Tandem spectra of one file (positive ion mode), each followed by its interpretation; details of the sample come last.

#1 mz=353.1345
173.0959 11 C12H13O+ loss of C4H8N2O6
175.0756 10 C11H11O2+ loss of C5H10N2O5
187.0752 10 C12H11O2+ loss of C4H10N2O5
201.0913 11 C13H13O2+ loss of C3H8N2O5
215.0703 10 C13H11O3+ loss of C3H10N2O4
215.1069 9 C14H15O2+ loss of C2H6N2O5
229.0853 12 C14H13O3+ loss of C2H8N2O4
243.1026 10 C15H15O3+ loss of CH6N2O4
246.1129 9 C14H16NO3+ loss of C2H5NO4
271.0950 11
289.1141 26
290.1035 11 C15H16NO5+ loss of CH5NO2
291.1320 13
307.0853 11
307.1262 30
317.1104 24
318.0963 12
335.0815 14
335.1232 78 C16H19N2O6+ loss of H2O
335.1617 15
336.1067 19
353.1330 100 C16H21N2O7+ precursor
-> Best ion formula, uncertain: C16H21N2O7+. RT = 2.6 min

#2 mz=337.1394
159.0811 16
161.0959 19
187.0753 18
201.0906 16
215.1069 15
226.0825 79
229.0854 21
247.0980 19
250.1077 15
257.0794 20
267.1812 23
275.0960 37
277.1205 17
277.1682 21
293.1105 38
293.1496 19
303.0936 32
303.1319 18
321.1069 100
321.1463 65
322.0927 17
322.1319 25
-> Best ion formula, uncertain: C16H21N2O6+. This scan alone may not settle the call. RT = 2.6 min

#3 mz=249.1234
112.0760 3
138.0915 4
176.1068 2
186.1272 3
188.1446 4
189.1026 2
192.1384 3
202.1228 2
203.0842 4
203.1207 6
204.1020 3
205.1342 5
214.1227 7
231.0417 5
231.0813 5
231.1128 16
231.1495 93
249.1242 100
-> The ion is C13H17N2O3+. RT = 2.6 min

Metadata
Source given for the study: environmental samples
Instrument: Q Exactive
Method: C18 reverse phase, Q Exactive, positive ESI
Extract: solid phase extraction (PPL), methanol
Material: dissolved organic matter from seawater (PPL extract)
Study: Lab ETNP 2017 and 2018
MassIVE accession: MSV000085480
